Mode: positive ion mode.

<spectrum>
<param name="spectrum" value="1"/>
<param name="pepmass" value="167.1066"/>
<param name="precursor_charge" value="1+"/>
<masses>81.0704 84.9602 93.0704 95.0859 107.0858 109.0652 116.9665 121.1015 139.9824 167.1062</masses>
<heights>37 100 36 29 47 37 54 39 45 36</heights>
<label>"C6H9+ (loss of C4H6O2)" "" "C7H9+ (loss of C3H6O2)" "C7H11+ (loss of C3H4O2)" "C8H11+ (loss of C2H4O2)" "C7H9O+ (loss of C3H6O)" "" "" "" "C10H15O2+ precursor"</label>
</spectrum>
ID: Likely formula C10H14O2 ([M+H]+, ion C10H15O2+). Confidence 0.95. Eluted at 2.2 min.

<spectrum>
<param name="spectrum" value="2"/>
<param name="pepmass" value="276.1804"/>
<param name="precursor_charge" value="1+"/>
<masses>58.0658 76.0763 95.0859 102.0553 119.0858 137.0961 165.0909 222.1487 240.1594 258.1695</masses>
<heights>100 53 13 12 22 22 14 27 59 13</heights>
<label>"C3H8N+" "C3H10NO+" "C7H11+ (loss of C6H15NO5)" "C4H8NO2+ (loss of C9H18O3)" "C9H11+ (loss of C4H15NO5)" "C9H13O+ (loss of C4H13NO4)" "C10H13O2+ (loss of C3H13NO3)" "C13H20NO2+ (loss of 3 H2O)" "C13H22NO3+ (loss of 2 H2O)" "C13H24NO4+ (loss of H2O)"</label>
</spectrum>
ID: Likely formula C13H25NO5 ([M+H]+, ion C13H26NO5+). Confidence 0.84. Eluted at 2.2 min.

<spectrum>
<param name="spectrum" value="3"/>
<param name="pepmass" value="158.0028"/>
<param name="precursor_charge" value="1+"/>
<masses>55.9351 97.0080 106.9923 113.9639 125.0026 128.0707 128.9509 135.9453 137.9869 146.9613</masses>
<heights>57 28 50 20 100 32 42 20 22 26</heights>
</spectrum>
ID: No formula scored well. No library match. Eluted at 2.2 min.

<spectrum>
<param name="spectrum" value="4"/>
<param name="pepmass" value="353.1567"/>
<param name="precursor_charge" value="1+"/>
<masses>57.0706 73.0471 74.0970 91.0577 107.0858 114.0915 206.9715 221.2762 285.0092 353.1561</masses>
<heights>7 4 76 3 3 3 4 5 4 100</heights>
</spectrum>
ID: Ion formula C16H26NaO7+; adduct and structure open. This ion alone may not settle the call. Eluted at 2.3 min.

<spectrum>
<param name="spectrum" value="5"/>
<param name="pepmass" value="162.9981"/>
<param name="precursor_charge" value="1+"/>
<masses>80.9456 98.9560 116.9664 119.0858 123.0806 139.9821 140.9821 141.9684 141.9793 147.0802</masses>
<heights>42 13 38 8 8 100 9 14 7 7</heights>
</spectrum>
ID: Reads as inorganic or metal-containing ion. Confidence 0.80. Eluted at 2.3 min.

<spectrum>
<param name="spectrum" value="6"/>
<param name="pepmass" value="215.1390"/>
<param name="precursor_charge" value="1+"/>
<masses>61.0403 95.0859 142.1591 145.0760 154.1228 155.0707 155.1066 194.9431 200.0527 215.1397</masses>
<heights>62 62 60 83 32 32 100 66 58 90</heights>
<label>"" "C7H11+ (loss of C3H8N2O3)" "" "C9H9N2+ (loss of CH10O3)" "C9H16NO+ (loss of CH3NO2)" "C8H11O3+ (loss of C2H8N2)" "C9H15O2+ (loss of CH4N2O)" "" "" "C10H19N2O3+ precursor"</label>
</spectrum>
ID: Tentatively Dethiobiotin, CC1NC(=O)NC1CCCCCC(=O)O (C10H18N2O3, [M+H]+). This scan alone may not settle the call. Confidence 0.55. Eluted at 2.3 min.
Possible structures for C10H18N2O3 [M+H]+ (probability): Dethiobiotin, CC1NC(=O)NC1CCCCCC(=O)O (55%) | other (45%)

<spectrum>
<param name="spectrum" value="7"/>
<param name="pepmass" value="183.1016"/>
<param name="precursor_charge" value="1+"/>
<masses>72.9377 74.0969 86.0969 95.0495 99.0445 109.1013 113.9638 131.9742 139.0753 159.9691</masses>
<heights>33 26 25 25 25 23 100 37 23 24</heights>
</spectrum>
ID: Mass differences fit C2H2O3 to 109.1013. Small ions: 109.1013 C8H13+, 99.0445 C5H7O2+, 95.0495 C6H7O+, 74.0969 C4H12N+. No formula scored well. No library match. Eluted at 2.3 min.

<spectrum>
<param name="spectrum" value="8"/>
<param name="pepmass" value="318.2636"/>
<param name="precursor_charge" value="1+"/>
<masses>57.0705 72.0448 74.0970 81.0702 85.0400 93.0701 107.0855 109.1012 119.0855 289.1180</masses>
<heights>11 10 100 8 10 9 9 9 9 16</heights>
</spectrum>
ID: Small ions: 109.1012 C8H13+, 107.0855 C8H11+, 93.0701 C7H9+, 85.0400 C3H5N2O+, 81.0702 C6H9+, 72.0448 C3H6NO+. No formula scored well. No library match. Eluted at 2.3 min.

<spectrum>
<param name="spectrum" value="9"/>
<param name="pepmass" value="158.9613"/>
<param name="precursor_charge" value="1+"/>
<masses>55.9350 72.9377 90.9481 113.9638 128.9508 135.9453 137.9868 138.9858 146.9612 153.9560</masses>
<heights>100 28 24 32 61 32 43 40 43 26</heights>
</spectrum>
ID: Reads as inorganic or metal-containing ion. Confidence 0.80. Eluted at 2.3 min.

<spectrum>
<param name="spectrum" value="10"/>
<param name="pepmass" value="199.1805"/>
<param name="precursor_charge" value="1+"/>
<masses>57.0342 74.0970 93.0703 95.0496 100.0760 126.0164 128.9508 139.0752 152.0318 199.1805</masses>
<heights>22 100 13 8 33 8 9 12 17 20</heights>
<label>"C3H5O+ (loss of C8H18N2)" "C4H12N+ (loss of C7H11NO)" "C7H9+ (loss of C4H14N2O)" "C6H7O+ (loss of C5H16N2)" "C5H10NO+ (loss of C6H13N)" "" "" "" "" "C11H23N2O+ precursor"</label>
</spectrum>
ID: Likely formula C11H22N2O ([M+H]+, ion C11H23N2O+). Class: Organic carbonic acids and derivatives. This scan alone may not settle the call. Confidence 0.91. Eluted at 2.3 min.
Possible structures for C11H22N2O [M+H]+ (probability): 3-cyclohexyl-1,1-diethylurea, CCN(CC)C(=O)NC1CCCCC1 (41%) | other (59%)

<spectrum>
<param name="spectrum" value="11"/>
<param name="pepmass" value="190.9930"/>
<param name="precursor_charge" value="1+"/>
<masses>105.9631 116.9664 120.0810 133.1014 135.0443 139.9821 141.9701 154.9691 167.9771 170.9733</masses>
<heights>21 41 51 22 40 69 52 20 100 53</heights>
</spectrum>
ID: Reads as inorganic or metal-containing ion. Confidence 0.80. Eluted at 2.3 min.

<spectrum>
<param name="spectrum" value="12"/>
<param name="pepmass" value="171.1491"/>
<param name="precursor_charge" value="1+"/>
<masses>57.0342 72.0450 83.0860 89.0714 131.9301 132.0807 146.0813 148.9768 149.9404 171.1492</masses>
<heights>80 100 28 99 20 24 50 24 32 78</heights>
<label>"C3H5O+ (loss of C6H14N2)" "C3H6NO+ (loss of C6H13N)" "C6H11+ (loss of C3H8N2O)" "C3H9N2O+ (loss of C6H10)" "" "" "" "" "" "C9H19N2O+ precursor"</label>
</spectrum>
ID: Likely formula C9H18N2O ([M+H]+, ion C9H19N2O+). Confidence 0.80. Eluted at 2.4 min.

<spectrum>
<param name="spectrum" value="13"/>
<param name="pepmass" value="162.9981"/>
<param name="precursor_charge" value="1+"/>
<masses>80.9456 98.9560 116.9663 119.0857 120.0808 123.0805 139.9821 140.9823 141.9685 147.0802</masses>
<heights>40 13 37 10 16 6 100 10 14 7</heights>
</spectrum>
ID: Reads as inorganic or metal-containing ion. Confidence 0.80. Eluted at 2.4 min.

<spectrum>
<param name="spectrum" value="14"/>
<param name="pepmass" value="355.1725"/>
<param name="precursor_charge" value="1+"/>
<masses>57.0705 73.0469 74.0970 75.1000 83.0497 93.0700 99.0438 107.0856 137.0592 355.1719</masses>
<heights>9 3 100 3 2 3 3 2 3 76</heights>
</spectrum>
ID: Small ions: 74.0970 C4H12N+. No formula scored well. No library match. Eluted at 2.4 min.

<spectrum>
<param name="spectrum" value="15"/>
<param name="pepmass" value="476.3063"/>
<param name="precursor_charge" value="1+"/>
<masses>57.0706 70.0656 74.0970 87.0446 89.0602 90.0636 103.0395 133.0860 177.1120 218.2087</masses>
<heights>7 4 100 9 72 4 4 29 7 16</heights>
<label>"C4H9+" "" "" "C4H7O2+" "C4H9O2+" "" "" "" "C8H17O4+" ""</label>
</spectrum>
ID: Ion formula probably C20H46NO11+. Class: Organooxygen compounds. Confidence 0.79. Eluted at 2.4 min.

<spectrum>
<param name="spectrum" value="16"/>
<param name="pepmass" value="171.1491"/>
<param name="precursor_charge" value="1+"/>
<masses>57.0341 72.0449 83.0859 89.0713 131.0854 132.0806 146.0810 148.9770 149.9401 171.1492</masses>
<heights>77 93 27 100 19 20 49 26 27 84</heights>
<label>"C3H5O+ (loss of C6H14N2)" "C3H6NO+ (loss of C6H13N)" "C6H11+ (loss of C3H8N2O)" "C3H9N2O+ (loss of C6H10)" "" "" "" "" "" "C9H19N2O+ precursor"</label>
</spectrum>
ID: Likely formula C9H18N2O ([M+H]+, ion C9H19N2O+). Confidence 0.80. Eluted at 2.5 min.

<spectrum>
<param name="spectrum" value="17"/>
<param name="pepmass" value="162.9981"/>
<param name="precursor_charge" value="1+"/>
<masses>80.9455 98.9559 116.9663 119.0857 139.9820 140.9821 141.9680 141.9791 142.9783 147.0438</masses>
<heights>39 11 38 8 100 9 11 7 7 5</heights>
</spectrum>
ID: Reads as inorganic or metal-containing ion. Confidence 0.80. Eluted at 2.5 min.

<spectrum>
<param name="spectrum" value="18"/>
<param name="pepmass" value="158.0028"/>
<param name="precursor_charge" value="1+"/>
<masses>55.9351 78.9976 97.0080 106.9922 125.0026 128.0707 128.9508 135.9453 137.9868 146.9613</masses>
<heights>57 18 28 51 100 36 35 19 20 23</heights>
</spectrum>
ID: No formula scored well. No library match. Eluted at 2.5 min.

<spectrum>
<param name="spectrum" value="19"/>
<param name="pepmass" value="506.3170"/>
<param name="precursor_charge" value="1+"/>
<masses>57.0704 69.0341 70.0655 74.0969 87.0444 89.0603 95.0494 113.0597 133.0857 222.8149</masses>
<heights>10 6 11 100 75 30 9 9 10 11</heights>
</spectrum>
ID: Small ions: 113.0597 C6H9O2+, 95.0494 C6H7O+, 87.0444 C4H7O2+, 74.0969 C4H12N+, 70.0655 C4H8N+, 57.0704 C4H9+. No formula scored well. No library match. Eluted at 2.5 min.

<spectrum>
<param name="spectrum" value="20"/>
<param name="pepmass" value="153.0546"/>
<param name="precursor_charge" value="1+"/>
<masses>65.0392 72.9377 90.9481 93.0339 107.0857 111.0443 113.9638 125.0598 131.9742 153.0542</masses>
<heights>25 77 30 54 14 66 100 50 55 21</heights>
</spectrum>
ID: Ion formula C8H9O3+; adduct and structure open. Some main peaks are unassigned, so the spectrum may be mixed. Eluted at 2.5 min.

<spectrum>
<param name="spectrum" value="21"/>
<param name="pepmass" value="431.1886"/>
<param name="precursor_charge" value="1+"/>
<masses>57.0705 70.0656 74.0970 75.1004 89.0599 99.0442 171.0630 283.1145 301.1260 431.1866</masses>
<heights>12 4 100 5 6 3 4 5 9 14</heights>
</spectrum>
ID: Small ions: 89.0599 C4H9O2+, 74.0970 C4H12N+. No formula scored well. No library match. Eluted at 2.5 min.

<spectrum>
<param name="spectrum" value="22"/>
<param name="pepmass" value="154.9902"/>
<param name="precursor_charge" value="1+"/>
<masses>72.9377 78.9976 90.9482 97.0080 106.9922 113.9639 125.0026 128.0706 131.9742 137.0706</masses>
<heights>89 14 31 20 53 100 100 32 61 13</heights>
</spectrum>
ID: Reads as iron adduct ion (FeC4H7N2O+). Confidence 0.90. Eluted at 2.5 min.

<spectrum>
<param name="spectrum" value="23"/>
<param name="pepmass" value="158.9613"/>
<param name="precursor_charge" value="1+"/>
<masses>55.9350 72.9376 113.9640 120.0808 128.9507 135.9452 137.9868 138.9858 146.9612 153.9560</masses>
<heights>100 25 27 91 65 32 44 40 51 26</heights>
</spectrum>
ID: Reads as inorganic or metal-containing ion. This scan alone may not settle the call. Confidence 0.78. Eluted at 2.5 min.

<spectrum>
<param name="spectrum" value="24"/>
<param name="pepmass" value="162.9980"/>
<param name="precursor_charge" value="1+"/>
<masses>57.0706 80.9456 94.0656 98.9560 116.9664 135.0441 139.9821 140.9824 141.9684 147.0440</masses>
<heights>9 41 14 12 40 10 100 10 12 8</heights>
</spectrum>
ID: Reads as inorganic or metal-containing ion. This scan alone may not settle the call. Confidence 0.78. Eluted at 2.7 min.

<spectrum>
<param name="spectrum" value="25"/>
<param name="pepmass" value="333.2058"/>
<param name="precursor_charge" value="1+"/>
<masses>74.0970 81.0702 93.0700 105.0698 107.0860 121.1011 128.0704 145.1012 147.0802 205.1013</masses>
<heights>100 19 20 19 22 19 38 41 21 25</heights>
<label>"" "C6H9+" "C7H9+" "C8H9+" "C8H11+" "" "" "" "C10H11O+ (loss of C10H18O3)" ""</label>
</spectrum>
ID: Likely formula C20H28O4 ([M+H]+, ion C20H29O4+). Confidence 0.92. Eluted at 2.7 min.

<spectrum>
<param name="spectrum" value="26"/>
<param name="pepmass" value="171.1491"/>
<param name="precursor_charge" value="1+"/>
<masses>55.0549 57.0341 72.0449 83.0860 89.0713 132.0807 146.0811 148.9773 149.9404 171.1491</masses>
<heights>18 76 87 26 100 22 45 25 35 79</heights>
<label>"C4H7+ (loss of C5H12N2O)" "C3H5O+ (loss of C6H14N2)" "C3H6NO+ (loss of C6H13N)" "C6H11+ (loss of C3H8N2O)" "C3H9N2O+ (loss of C6H10)" "" "" "" "" "C9H19N2O+ precursor"</label>
</spectrum>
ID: Likely formula C9H18N2O ([M+H]+, ion C9H19N2O+). Confidence 0.81. Eluted at 2.8 min.

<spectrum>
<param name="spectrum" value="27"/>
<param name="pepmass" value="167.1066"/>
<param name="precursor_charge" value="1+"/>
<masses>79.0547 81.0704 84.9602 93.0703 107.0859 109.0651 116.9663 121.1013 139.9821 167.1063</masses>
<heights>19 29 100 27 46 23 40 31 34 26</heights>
<label>"C6H7+ (loss of C4H8O2)" "C6H9+ (loss of C4H6O2)" "" "C7H9+ (loss of C3H6O2)" "C8H11+ (loss of C2H4O2)" "C7H9O+ (loss of C3H6O)" "" "" "" "C10H15O2+ precursor"</label>
</spectrum>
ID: Likely formula C10H14O2 ([M+H]+, ion C10H15O2+). Confidence 0.97. Eluted at 2.8 min.

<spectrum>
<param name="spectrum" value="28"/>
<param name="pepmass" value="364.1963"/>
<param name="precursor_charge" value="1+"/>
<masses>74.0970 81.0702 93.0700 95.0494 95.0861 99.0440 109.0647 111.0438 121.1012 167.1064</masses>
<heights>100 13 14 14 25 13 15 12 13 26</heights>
<label>"" "C6H9+" "C7H9+" "C6H7O+" "C7H11+" "C5H7O2+" "C7H9O+" "C6H7O2+" "" "C10H15O2+ (loss of C6H15NO6)"</label>
</spectrum>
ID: Ion formula probably C16H30NO8+. Confidence 0.77. Eluted at 2.8 min.

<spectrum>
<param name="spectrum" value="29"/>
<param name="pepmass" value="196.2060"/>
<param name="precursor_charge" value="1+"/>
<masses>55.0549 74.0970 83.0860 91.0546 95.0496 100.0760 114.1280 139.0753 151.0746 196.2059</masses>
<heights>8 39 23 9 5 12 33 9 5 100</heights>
<label>"C4H7+ (loss of C9H19N)" "C4H12N+ (loss of C9H14)" "C6H11+ (loss of C7H15N)" "" "" "" "C7H16N+ (loss of C6H10)" "" "" "C13H26N+ precursor"</label>
</spectrum>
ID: Tentatively N,N-Dicyclohexylmethylamine, CN(C1CCCCC1)C1CCCCC1 (C13H25N, [M+H]+). Confidence 0.50. Eluted at 2.8 min.
Possible structures for C13H25N [M+H]+ (probability): N,N-Dicyclohexylmethylamine, CN(C1CCCCC1)C1CCCCC1 (50%) | other (50%)

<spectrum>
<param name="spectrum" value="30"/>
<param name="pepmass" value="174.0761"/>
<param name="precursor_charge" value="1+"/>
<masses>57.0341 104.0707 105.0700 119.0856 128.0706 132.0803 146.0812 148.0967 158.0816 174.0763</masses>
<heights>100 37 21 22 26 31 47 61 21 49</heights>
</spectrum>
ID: Ion formula C7H12NO4+; adduct and structure open. Eluted at 2.8 min.

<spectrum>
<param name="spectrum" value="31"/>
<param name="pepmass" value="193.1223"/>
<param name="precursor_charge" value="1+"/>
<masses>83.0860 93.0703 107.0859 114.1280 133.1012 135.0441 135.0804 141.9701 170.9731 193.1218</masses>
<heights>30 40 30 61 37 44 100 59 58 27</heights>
<label>"C6H11+ (loss of C6H6O2)" "C7H9+ (loss of C5H8O2)" "C8H11+ (loss of C4H6O2)" "" "" "C8H7O2+ (loss of C4H10)" "C9H11O+ (loss of C3H6O)" "" "" "C12H17O2+ precursor"</label>
</spectrum>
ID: Likely formula C12H16O2 ([M+H]+, ion C12H17O2+). Confidence 0.81. Eluted at 2.8 min.

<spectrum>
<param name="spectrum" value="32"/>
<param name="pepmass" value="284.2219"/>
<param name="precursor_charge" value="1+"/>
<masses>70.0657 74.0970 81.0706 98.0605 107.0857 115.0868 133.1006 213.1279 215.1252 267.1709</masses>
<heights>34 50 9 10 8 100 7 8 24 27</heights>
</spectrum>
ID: Ion formula probably C16H30NO3+. Some main peaks are unassigned, so the spectrum may be mixed. Eluted at 2.8 min.

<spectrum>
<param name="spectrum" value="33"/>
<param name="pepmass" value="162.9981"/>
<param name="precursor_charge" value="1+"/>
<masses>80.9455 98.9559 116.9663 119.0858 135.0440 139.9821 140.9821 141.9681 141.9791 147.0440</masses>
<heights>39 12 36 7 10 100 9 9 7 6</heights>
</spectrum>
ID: Reads as inorganic or metal-containing ion. This scan alone may not settle the call. Confidence 0.78. Eluted at 2.8 min.

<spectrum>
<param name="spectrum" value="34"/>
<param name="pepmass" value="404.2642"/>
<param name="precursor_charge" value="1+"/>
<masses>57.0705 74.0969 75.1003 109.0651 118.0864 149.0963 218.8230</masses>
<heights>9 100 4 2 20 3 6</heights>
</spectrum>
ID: Small ions: 118.0864 C5H12NO2+, 74.0969 C4H12N+. Formula candidates: C20H38NO7+ (score 0.62, explains 76%). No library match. Eluted at 2.8 min.

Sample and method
Source given for the study: environmental samples
Instrument: Q Exactive HF
Preparation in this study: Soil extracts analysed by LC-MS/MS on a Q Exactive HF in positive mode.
Method: positive mode LC-MS/MS, Q Exactive HF
Setting: forest
Material: forest soil
Data set: Tuebingen Forest Soil Meta-Metabolome
